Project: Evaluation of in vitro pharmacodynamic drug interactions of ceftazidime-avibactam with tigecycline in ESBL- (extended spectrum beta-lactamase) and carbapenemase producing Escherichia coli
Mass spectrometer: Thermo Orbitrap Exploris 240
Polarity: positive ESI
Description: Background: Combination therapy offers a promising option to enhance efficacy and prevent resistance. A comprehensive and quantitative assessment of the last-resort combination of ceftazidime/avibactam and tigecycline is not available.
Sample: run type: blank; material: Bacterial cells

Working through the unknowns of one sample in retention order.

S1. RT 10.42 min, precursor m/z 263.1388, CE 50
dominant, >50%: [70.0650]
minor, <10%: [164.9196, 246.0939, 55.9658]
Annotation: Tentative composition C14H19N2O3+.
Assigned peaks: 70.0650 C4H8N+

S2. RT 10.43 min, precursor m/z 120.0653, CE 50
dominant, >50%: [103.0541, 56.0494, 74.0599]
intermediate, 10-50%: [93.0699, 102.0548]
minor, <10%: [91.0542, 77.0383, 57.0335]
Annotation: Ion formula C4H10NO3+; adduct and structure open.
Assigned peaks: 56.0494 C3H6N+; 57.0335 C3H5O+; 74.0599 C3H8NO+; 102.0548 C4H8NO2+

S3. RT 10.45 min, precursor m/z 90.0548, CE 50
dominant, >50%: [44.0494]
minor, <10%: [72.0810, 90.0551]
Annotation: [M+H]+ of C3H7NO2; best candidate, uncertain: Alanine, CC(N)C(=O)O.
Assigned peaks: 44.0494 C2H6N+; 90.0551 C3H8NO2+ precursor
Chance of each structure for C3H7NO2 [M+H]+: Alanine, CC(N)C(=O)O (0.51); Sarcosine, CNCC(=O)O (0.13); other (0.36)

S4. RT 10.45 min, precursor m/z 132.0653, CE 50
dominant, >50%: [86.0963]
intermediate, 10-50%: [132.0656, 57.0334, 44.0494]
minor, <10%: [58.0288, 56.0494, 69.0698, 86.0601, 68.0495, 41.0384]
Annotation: Ion formula C5H10NO3+; adduct and structure open. Some main peaks are unassigned, so the spectrum may be mixed. The spectrum may be mixed.

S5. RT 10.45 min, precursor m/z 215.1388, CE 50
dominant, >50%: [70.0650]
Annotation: Likely H-Pro-Val-OH, CC(C)C(NC(=O)C1CCCN1)C(=O)O or a close isomer (C10H18N2O3, [M+H]+). Likely class: Carboxylic acids and derivatives.
Assigned peaks: 70.0650 C4H8N+
Chance of each structure for C10H18N2O3 [M+H]+: H-Pro-Val-OH, CC(C)C(NC(=O)C1CCCN1)C(=O)O (0.78); other (0.22)

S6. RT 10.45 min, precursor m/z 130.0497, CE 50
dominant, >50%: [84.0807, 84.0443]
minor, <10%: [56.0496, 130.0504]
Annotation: Ion formula C5H8NO3+; adduct and structure open. Some main peaks are unassigned, so the spectrum may be mixed. The spectrum may be mixed.

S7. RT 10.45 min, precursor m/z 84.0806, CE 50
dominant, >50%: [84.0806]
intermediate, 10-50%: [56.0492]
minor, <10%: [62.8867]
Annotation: Ion formula C5H10N+; adduct and structure open. A better scan would help confirm this.
Assigned peaks: 56.0492 C3H6N+; 84.0806 C5H10N+ precursor
Chance of each structure for C5H11NO [M+H-H2O]+: Prolinol, OCC1CCCN1 (0.16); other (0.84)

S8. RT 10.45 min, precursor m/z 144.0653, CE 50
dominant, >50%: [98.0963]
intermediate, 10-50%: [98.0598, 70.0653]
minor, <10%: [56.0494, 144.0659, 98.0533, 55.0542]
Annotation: C6H10NO3+; most likely C6H9NO3 as [M+H]+. No structure assigned. Some main peaks are unassigned, so the spectrum may be mixed. The spectrum may be mixed.
